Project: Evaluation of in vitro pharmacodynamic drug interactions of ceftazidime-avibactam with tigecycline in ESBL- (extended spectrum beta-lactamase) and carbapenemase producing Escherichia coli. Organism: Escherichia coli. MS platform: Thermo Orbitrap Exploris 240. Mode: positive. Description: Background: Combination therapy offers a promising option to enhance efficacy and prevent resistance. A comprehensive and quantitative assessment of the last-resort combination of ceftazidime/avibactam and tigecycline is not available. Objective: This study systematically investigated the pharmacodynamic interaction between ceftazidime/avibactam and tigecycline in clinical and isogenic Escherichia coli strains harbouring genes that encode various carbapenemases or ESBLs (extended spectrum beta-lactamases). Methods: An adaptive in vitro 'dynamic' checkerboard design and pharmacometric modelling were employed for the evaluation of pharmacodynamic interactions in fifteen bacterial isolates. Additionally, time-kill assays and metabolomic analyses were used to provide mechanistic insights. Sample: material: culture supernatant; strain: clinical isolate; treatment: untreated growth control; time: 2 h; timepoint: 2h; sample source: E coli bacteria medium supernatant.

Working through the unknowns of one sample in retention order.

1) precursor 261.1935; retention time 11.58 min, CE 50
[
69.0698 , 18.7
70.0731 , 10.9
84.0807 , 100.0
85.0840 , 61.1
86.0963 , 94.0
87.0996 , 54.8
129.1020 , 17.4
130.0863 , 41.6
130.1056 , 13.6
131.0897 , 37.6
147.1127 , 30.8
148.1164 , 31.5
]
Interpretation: Fragments with one fitting formula: 147.1127 C6H15N2O2+, 130.0863 C6H12NO2+, 129.1020 C6H13N2O+, 86.0963 C5H12N+, 84.0807 C5H10N+, 69.0698 C5H9+. Possible markers: 86.0963 (leucine or isoleucine immonium), 84.0807 (lysine or pipecolate immonium). No confident formula. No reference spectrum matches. The spectrum may be mixed.

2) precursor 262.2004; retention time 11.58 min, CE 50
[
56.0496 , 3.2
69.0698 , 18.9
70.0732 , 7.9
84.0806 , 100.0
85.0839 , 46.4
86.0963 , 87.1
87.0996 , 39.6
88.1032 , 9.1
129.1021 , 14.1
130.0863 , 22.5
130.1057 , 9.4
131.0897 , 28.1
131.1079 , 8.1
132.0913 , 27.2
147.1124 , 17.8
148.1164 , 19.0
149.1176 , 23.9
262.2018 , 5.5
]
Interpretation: Fragments with one fitting formula: 130.0863 C6H12NO2+, 86.0963 C5H12N+, 84.0806 C5H10N+, 69.0698 C5H9+. Possible markers: 86.0963 (leucine or isoleucine immonium), 84.0806 (lysine or pipecolate immonium). No confident formula. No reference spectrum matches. The spectrum may be mixed.

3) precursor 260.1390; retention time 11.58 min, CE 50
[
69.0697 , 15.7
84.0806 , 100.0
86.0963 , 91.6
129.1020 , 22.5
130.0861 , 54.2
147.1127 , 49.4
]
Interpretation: Likely formula C14H17N3O2 ([M+H]+, ion C14H18N3O2+). (p = 0.79) The spectrum may be mixed.
Annotated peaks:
69.0697 C5H9+
84.0806 C5H10N+
86.0963 C5H12N+
129.1020 C6H13N2O+
130.0861 C6H12NO2+

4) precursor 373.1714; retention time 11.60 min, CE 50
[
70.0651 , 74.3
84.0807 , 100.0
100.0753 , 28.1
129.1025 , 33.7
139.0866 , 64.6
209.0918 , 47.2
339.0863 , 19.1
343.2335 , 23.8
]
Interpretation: Tentative composition C15H25N4O7+. (p = 0.80).
Annotated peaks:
70.0651 C4H8N+
84.0807 C5H10N+
100.0753 C5H10NO+
129.1025 C6H13N2O+
139.0866 C7H11N2O+
209.0918 C10H13N2O3+

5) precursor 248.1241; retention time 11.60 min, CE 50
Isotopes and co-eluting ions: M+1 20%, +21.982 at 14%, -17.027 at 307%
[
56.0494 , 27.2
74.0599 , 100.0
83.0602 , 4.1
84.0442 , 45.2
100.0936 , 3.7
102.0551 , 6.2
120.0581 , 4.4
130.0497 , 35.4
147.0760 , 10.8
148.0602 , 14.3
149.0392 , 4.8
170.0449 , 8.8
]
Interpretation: [M+H]+ of C9H17N3O5; a weak lead is H-thr-gln-oh, CC(O)C(N)C(=O)NC(CCC(N)=O)C(=O)O or something close to it. Class: Carboxylic acids and derivatives. (p = 0.62).
Chance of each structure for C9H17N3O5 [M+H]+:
62% H-thr-gln-oh, CC(O)C(N)C(=O)NC(CCC(N)=O)C(=O)O
38% not listed
Annotated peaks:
56.0494 C3H6N+
74.0599 C3H8NO+
83.0602 C4H7N2+
84.0442 C4H6NO+
102.0551 C4H8NO2+
130.0497 C5H8NO3+
147.0760 C5H11N2O3+
148.0602 C5H10NO4+
170.0449 C7H8NO4+

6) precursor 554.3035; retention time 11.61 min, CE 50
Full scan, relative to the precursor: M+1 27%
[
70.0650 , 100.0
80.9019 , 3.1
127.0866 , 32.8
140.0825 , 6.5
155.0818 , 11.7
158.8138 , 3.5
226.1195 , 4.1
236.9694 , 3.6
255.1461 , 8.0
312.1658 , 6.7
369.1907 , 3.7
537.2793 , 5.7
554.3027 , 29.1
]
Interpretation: Likely formula C23H39N9O7 ([M+H]+, ion C23H40N9O7+). Class: Polypeptides. (p = 0.86).
Chance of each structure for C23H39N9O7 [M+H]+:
33% CC(NC(=O)C1CCCN1C(=O)CN)C(=O)NCC(=O)N1CCCC1C(=O)NC(CCCN=C(N)N)C(=O)O
67% not listed
Annotated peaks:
70.0650 C4H8N+
127.0866 C6H11N2O+
140.0825 C6H10N3O+
155.0818 C7H11N2O2+
312.1658 C13H22N5O4+
554.3027 C23H40N9O7+ (precursor)

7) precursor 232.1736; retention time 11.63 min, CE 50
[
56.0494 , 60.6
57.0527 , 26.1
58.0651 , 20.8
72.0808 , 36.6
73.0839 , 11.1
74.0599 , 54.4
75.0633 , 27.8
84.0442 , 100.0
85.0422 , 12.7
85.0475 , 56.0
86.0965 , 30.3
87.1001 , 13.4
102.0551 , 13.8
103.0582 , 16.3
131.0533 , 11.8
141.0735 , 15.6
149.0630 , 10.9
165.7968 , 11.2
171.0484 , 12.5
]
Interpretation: Likely formula C11H22N2O3 ([M+H]+, ion C11H23N2O3+). Class: Carboxylic acids and derivatives. What was isolated is the M+1 isotope of that ion. (p = 0.93) The spectrum may be mixed.

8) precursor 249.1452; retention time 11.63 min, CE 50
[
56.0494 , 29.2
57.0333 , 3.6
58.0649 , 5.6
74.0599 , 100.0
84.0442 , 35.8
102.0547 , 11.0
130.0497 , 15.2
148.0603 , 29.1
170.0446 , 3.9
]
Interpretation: Tentative composition C10H21N2O5+. Class: Carboxylic acids and derivatives. (p = 0.73) The spectrum may be mixed.
Annotated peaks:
56.0494 C3H6N+
58.0649 C3H8N+
74.0599 C3H8NO+
84.0442 C4H6NO+
102.0547 C4H8NO2+
130.0497 C5H8NO3+
148.0603 C5H10NO4+

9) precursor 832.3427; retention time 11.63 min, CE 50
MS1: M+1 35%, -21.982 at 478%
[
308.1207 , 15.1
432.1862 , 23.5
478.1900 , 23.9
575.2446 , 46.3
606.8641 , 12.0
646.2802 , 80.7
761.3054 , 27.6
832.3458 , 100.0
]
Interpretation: Likely formula C34H51N9O14 ([M+Na]+, ion C34H51N9NaO14+). This ion alone may not settle the call. (p = 0.71).
Annotated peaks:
761.3054 C31H46N8NaO13+
832.3458 C34H51N9NaO14+ (precursor)

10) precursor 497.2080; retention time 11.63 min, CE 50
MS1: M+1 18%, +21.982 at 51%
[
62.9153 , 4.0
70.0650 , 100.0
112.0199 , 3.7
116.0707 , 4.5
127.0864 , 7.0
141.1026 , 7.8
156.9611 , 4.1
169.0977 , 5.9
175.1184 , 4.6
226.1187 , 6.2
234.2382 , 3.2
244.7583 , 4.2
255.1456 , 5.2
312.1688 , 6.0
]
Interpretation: Likely formula C9H16N2O6 ([2M+H]+, ion C18H33N4O12+). Class: Carboxylic acids and derivatives. This ion alone may not settle the call. (p = 0.88).
Annotated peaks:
70.0650 C4H8N+
116.0707 C5H10NO2+
127.0864 C6H11N2O+
141.1026 C7H13N2O+
156.9611 CHO9+
169.0977 C8H13N2O2+
175.1184 C6H15N4O2+
226.1187 C10H16N3O3+
255.1456 C11H19N4O3+

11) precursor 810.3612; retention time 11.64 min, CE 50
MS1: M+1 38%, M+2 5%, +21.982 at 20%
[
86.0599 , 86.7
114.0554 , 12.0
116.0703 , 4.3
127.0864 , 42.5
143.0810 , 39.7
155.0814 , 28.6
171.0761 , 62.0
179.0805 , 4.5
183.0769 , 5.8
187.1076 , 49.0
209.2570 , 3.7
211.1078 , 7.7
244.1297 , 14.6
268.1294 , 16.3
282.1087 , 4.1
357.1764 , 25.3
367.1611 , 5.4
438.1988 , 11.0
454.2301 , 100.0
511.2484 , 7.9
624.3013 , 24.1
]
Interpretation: Likely formula C34H51N9O14 ([M+H]+, ion C34H52N9O14+). (p = 0.76).
Chance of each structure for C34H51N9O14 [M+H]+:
14% CC(NC(=O)C1CCCN1C(=O)CNC(=O)C1CC(O)CN1C(=O)C1CCCN1C(=O)CNC(=O)C1CC(O)CN1C(=O)C(CCC(=O)O)NC(=O)CN)C(=O)O (in silico)
86% not listed
Annotated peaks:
86.0599 C4H8NO+
114.0554 C5H8NO2+
116.0703 C5H10NO2+
127.0864 C6H11N2O+
143.0810 C6H11N2O2+
155.0814 C7H11N2O2+
171.0761 C7H11N2O3+
179.0805 C9H11N2O2+
183.0769 C8H11N2O3+
187.1076 C8H15N2O3+
211.1078 C10H15N2O3+
357.1764 C15H25N4O6+

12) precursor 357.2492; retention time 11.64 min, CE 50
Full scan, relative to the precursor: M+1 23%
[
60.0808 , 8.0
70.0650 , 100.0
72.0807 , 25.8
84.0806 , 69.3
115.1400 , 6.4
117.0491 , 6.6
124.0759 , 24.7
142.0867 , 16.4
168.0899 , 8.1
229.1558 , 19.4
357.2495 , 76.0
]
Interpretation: Likely formula C17H32N4O4 ([M+H]+, ion C17H33N4O4+). (p = 0.74).
Annotated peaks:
60.0808 C3H10N+
70.0650 C4H8N+
72.0807 C4H10N+
84.0806 C5H10N+
124.0759 C7H10NO+
142.0867 C7H12NO2+
357.2495 C17H33N4O4+ (precursor)

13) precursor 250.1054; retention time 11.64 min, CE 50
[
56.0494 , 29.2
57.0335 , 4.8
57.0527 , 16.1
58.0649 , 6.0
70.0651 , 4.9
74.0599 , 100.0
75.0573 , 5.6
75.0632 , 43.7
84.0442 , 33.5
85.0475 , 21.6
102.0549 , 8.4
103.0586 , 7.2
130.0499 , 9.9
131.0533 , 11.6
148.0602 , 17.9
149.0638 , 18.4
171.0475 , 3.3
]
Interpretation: Fragments with one fitting formula: 148.0602 C5H10NO4+, 130.0499 C5H8NO3+, 102.0549 C4H8NO2+, 84.0442 C4H6NO+, 74.0599 C3H8NO+, 58.0649 C3H8N+, 56.0494 C3H6N+. Possible markers: 84.0442 (glutamate or glutamine fragment). No confident formula. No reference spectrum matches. The spectrum may be mixed.

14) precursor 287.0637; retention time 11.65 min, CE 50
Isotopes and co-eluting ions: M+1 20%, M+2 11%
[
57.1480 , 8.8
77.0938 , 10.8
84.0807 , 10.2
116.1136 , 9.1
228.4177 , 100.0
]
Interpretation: Ion formula C9H16KN2O6+; adduct and structure open. This ion alone may not settle the call. Some main peaks are unassigned, so the spectrum may be mixed.

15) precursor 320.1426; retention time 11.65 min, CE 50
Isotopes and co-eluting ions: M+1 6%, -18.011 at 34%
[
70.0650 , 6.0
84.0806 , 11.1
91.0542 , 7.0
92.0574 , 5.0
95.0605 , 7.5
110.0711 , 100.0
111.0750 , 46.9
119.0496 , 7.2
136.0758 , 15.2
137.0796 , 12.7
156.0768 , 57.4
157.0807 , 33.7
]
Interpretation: Likely YH dipeptide, NC(Cc1ccc(O)cc1)C(=O)NC(Cc1cnc[nH]1)C(=O)O or a close isomer (C15H18N4O4, [M+H]+). Class: Carboxylic acids and derivatives. What was isolated is the M+1 isotope of that ion. (p = 0.71)

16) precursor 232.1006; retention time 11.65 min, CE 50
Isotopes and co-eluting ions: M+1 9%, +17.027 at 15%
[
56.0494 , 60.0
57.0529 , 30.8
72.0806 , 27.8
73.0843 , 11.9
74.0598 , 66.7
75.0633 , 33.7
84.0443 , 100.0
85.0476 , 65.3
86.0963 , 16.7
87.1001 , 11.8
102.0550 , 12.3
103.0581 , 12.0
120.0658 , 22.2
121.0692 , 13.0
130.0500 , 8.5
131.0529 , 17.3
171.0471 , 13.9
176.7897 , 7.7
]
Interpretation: Ion formula C9H15N2O5+; adduct and structure open. Class: Carboxylic acids and derivatives. What was isolated is the M+1 isotope of that ion. (p = 0.98)

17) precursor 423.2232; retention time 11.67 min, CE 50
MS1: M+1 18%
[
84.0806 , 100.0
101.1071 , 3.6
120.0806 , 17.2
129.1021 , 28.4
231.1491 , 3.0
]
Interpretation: [M+H]+ of C20H30N4O6; a weak lead is Lys-Phe-Glu, NCCCCC(N)C(=O)NC(Cc1ccccc1)C(=O)NC(CCC(=O)O)C(=O)O or something close to it. Class: Polypeptides. (p = 0.70).
Chance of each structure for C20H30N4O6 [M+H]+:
70% Lys-Phe-Glu, NCCCCC(N)C(=O)NC(Cc1ccccc1)C(=O)NC(CCC(=O)O)C(=O)O
30% not listed
Annotated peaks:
84.0806 C5H10N+
120.0806 C8H10N+
129.1021 C6H13N2O+

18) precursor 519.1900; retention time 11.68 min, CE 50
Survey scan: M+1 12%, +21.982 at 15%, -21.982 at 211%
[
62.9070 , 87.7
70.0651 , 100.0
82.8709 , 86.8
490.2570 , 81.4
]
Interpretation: Tentative composition C18H32N4NaO12+. This ion alone may not settle the call. Some main peaks are unassigned, so the spectrum may be mixed.

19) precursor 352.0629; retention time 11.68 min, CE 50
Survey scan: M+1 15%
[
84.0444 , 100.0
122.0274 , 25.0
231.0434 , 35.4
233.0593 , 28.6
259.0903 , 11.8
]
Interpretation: Tentative composition C11H18N3O6S2+. Class: Carboxylic acids and derivatives. This scan alone may not settle the call. (p = 0.83).
Chance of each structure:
10% NC(CSSCC(NC(=O)C1CCC(=O)N1)C(=O)O)C(=O)O as [M+H]+ (in silico)
3% NC(CSSCC(NC(=O)C(N)CCC(=O)O)C(=O)O)C(=O)O as [M+H-H2O]+ (in silico)
87% not listed
Annotated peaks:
84.0444 C4H6NO+
122.0274 C3H8NO2S+
231.0434 C8H11N2O4S+
233.0593 C8H13N2O4S+
